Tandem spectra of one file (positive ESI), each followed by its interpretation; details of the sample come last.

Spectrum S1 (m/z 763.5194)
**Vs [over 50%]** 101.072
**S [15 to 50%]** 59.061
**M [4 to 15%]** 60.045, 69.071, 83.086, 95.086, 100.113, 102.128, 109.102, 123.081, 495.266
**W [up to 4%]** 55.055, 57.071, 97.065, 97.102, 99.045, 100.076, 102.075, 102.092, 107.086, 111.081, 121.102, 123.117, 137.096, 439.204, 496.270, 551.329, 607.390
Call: By mass alone: 102.128 C6H16N+, 101.072 C4H9N2O+, 100.113 C6H14N+, 60.045 C2H6NO+, 59.061 C2H7N2+. It comes off at 14.5 min.

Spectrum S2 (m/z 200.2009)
**Vs [over 50%]** 200.201 [C12H26NO+ (precursor)]
**S [15 to 50%]** 158.154 [C9H20NO+ loss of C3H6]
**M [4 to 15%]** 57.071 [C4H9+], 59.061, 67.055 [C5H7+], 74.097 [C4H12N+], 81.071 [C6H9+], 88.076 [C4H10NO+], 95.086 [C7H11+], 97.065 [C6H9O+], 102.092 [C5H12NO+ loss of C7H14], 109.102 [C8H13+ loss of C4H13NO], 115.076, 123.081, 159.117
**W [up to 4%]** 69.071 [C5H9+], 71.086 [C5H11+], 74.061 [C3H8NO+], 83.086 [C6H11+], 85.065 [C5H9O+], 100.076 [C5H10NO+], 113.060, 114.128 [C7H16N+ loss of C5H10O], 116.107 [C6H14NO+ loss of C6H12], 119.086, 145.102, 159.158, 173.133
Call: Likely formula C12H25NO ([M+H]+, ion C12H26NO+). (p = 0.78). It comes off at 14.5 min.

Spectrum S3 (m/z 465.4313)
**Vs [over 50%]** 69.071 [C5H9+], 95.086 [C7H11+], 109.102 [C8H13+], 123.117
**S [15 to 50%]** 55.055 [C4H7+], 57.071 [C4H9+], 67.055 [C5H7+], 71.086 [C5H11+], 81.071 [C6H9+], 83.086 [C6H11+], 89.060, 97.065 [C6H9O+], 97.102 [C7H13+], 99.045 [C5H7O2+], 101.060 [C5H9O2+], 107.086 [C8H11+], 111.081 [C7H11O+], 111.117 [C8H15+], 121.101, 123.081, 135.117, 137.096, 137.133 [C10H17+], 139.112 [C9H15O+], 149.133 [C11H17+], 151.148 [C11H19+], 447.422 [C30H55O2+ loss of H2O]
**M [4 to 15%]** 113.060 [C6H9O2+]
Call: Tentative composition C30H57O3+. (p = 0.88). It comes off at 14.5 min.

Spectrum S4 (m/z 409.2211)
**Vs [over 50%]** 89.060 [C4H9O2+], 109.102 [C8H13+], 123.081, 195.123 [C8H19O5+]
**S [15 to 50%]** 57.071 [C4H9+], 69.071 [C5H9+], 81.071 [C6H9+], 83.086 [C6H11+], 95.086 [C7H11+], 97.065 [C6H9O+], 97.102 [C7H13+], 99.045 [C5H7O2+], 101.060 [C5H9O2+], 107.086 [C8H11+], 109.065 [C7H9O+], 111.081 [C7H11O+], 111.117 [C8H15+], 113.060 [C6H9O2+], 121.101, 123.117, 133.086 [C6H13O3+], 137.096, 237.110 [C11H18NaO4+], 409.221 [C20H34NaO7+ (precursor)]
**M [4 to 15%]** 55.055 [C4H7+], 119.086 [C9H11+], 125.096, 139.076 [C8H11O2+]
Call: Likely formula C20H34O7 ([M+Na]+, ion C20H34NaO7+). (p = 0.88). It comes off at 14.5 min.

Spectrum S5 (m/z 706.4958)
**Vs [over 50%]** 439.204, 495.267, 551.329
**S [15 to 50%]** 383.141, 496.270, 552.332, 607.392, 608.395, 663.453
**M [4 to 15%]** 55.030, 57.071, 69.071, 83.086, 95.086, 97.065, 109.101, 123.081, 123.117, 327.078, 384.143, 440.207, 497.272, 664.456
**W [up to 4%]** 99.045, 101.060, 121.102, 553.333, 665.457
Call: By mass alone: 83.086 C6H11+, 69.071 C5H9+, 57.071 C4H9+. It comes off at 14.6 min.

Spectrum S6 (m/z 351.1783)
**Vs [over 50%]** 351.178 [C17H28NaO6+ (precursor)]
**S [15 to 50%]** 109.102 [C8H13+], 123.042 [C5H8NaO2+], 235.094 [C11H16NaO4+], 293.136
**M [4 to 15%]** 69.071 [C5H9+], 74.061, 81.071 [C6H9+], 83.086 [C6H11+], 95.086 [C7H11+], 97.065 [C6H9O+], 111.081 [C7H11O+], 121.102, 123.081, 123.117, 137.096, 179.068 [C8H12NaO3+], 193.084 [C9H14NaO3+], 233.115 [C12H18NaO3+], 235.130 [C12H20NaO3+], 237.110 [C11H18NaO4+], 277.141, 291.121 [C14H20NaO5+ loss of C3H8O], 291.157 [C15H24NaO4+ loss of C2H4O2], 293.172 [C15H26NaO4+ loss of C2H2O2], 294.140, 333.168 [C17H26NaO5+ loss of H2O]
**W [up to 4%]** 99.045 [C5H7O2+]
Call: Likely formula C17H28O6 ([M+Na]+, ion C17H28NaO6+). A better scan would help confirm this. (p = 0.78). It comes off at 14.6 min.

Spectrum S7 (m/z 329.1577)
**Vs [over 50%]** 329.158 [C14H26NaO7+ (precursor)]
**S [15 to 50%]** 123.042 [C5H8NaO2+], 137.058 [C6H10NaO2+], 181.084 [C8H14NaO3+], 183.063 [C7H12NaO4+], 197.079 [C8H14NaO4+], 255.120 [C11H20NaO5+ loss of C3H6O2]
**M [4 to 15%]** 80.024, 95.047 [C4H8NaO+], 97.065 [C6H9O+], 123.081, 125.021 [C4H6NaO3+], 138.065, 165.052 [C7H10NaO3+]
**W [up to 4%]** 83.011 [C2H4NaO2+], 89.060 [C4H9O2+], 95.086 [C7H11+], 99.045 [C5H7O2+], 109.102 [C8H13+], 111.081 [C7H11O+], 113.060 [C6H9O2+], 121.063 [C6H10NaO+], 136.050, 139.074, 195.100, 198.083, 239.090, 256.124
Call: Likely formula C14H26O7 ([M+Na]+, ion C14H26NaO7+). (p = 0.81). It comes off at 14.6 min.

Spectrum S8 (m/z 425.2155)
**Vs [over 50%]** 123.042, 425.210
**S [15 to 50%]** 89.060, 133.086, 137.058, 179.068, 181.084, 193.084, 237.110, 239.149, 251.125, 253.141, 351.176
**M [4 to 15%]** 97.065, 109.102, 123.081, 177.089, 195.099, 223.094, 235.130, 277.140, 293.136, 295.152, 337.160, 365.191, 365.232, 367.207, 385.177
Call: By mass alone: 89.060 C4H9O2+. Possible markers: 89.060 (polyethylene glycol unit). It comes off at 14.6 min.

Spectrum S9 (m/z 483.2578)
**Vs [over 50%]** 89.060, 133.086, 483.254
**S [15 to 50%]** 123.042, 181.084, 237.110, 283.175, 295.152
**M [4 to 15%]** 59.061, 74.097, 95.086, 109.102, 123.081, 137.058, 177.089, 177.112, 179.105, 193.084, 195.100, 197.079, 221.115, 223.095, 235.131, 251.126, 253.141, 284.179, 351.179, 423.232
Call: Tentative formulas, best first: C20H39N2O11+ 0.08. By mass alone: 89.060 C4H9O2+, 74.097 C4H12N+, 59.061 C2H7N2+. Possible markers: 89.060 (polyethylene glycol unit). It comes off at 14.6 min.

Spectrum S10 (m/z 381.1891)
**Vs [over 50%]** 381.189 [C18H30NaO7+ (precursor)]
**S [15 to 50%]** 123.042 [C5H8NaO2+], 209.079 [C9H14NaO4+], 323.146
**M [4 to 15%]** 69.071 [C5H9+], 83.086 [C6H11+], 89.060 [C4H9O2+], 95.086 [C7H11+], 109.102 [C8H13+], 111.081 [C7H11O+], 123.081, 123.117, 137.057 [C6H10NaO2+], 137.096, 177.089 [C9H14NaO2+], 179.068 [C8H12NaO3+], 179.105 [C9H16NaO2+], 181.084 [C8H14NaO3+], 193.084 [C9H14NaO3+], 195.100 [C9H16NaO3+], 195.122 [C8H19O5+], 223.094 [C10H16NaO4+], 237.110 [C11H18NaO4+], 267.120 [C12H20NaO5+], 293.137, 293.173, 307.152, 321.168 [C16H26NaO5+ loss of C2H4O2]
Call: Likely formula C18H30O7 ([M+Na]+, ion C18H30NaO7+). (p = 0.89). It comes off at 14.6 min.

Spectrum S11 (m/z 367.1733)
**Vs [over 50%]** 232.092, 367.171 [C17H28NaO7+ (precursor)]
**S [15 to 50%]** 123.042 [C5H8NaO2+], 181.084 [C8H14NaO3+], 237.110 [C11H18NaO4+], 309.165 [C15H26NaO5+ loss of C2H2O2]
**M [4 to 15%]** 69.071 [C5H9+], 90.977, 97.066 [C6H9O+], 109.102 [C8H13+], 121.063 [C6H10NaO+], 123.081, 137.058 [C6H10NaO2+], 163.073 [C8H12NaO2+], 177.090, 179.068 [C8H12NaO3+], 193.084 [C9H14NaO3+], 195.100 [C9H16NaO3+], 209.078 [C9H14NaO4+], 249.110 [C12H18NaO4+], 251.126, 253.141 [C12H22NaO4+], 279.157, 293.139, 307.152 [C15H24NaO5+ loss of C2H4O2], 307.188, 309.131, 327.079
Call: Tentative composition C17H28NaO7+. The call may need more than this one scan. (p = 0.69). It comes off at 14.6 min.

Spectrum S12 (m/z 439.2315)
**Vs [over 50%]** 439.232 [C21H36NaO8+ (precursor)]
**S [15 to 50%]** 89.060 [C4H9O2+], 90.977, 123.042 [C5H8NaO2+], 133.086 [C6H13O3+], 239.149 [C10H23O6+]
**M [4 to 15%]** 59.062, 109.102 [C8H13+], 123.081, 137.059, 158.965, 177.090, 179.106, 181.085, 193.085, 209.078 [C9H14NaO4+], 223.096, 235.132, 237.109 [C11H18NaO4+], 251.128, 267.121, 293.139 [C14H22NaO5+], 295.155, 351.180, 357.150 [C15H26NaO8+ loss of C6H10], 371.162, 379.213, 381.189
Call: Likely formula C21H36O8 ([M+Na]+, ion C21H36NaO8+). A better scan would help confirm this. (p = 0.71). It comes off at 14.6 min.

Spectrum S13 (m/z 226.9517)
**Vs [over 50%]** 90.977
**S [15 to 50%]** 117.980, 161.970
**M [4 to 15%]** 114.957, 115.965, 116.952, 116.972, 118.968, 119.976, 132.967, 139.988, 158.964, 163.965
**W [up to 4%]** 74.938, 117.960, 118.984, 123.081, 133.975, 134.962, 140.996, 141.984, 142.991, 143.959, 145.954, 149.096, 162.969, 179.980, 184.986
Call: Reads as inorganic or metal-containing ion. (p = 0.80). It comes off at 14.7 min.

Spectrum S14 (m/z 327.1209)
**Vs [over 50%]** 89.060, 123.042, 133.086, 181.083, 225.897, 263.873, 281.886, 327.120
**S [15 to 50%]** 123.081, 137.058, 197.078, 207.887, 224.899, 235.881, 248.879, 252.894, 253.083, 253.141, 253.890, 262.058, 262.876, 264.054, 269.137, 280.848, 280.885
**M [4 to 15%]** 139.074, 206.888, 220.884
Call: Tentative composition C14H19N2O7+. The call may need more than this one scan. It comes off at 14.7 min.

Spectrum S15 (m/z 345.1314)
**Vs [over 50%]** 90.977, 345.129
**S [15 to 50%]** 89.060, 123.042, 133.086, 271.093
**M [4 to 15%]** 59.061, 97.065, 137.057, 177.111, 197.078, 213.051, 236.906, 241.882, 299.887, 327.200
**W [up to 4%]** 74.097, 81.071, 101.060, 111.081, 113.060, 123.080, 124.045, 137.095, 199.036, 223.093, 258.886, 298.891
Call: Tentative composition C17H22NaO6+. A better scan would help confirm this. It comes off at 14.7 min.

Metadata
Mass spectrometer: Q Exactive
Run type: blank
Method: Pos mode, MS2
Dataset: Dissolved organic matter and algal extract Interlab Study 2021
Repository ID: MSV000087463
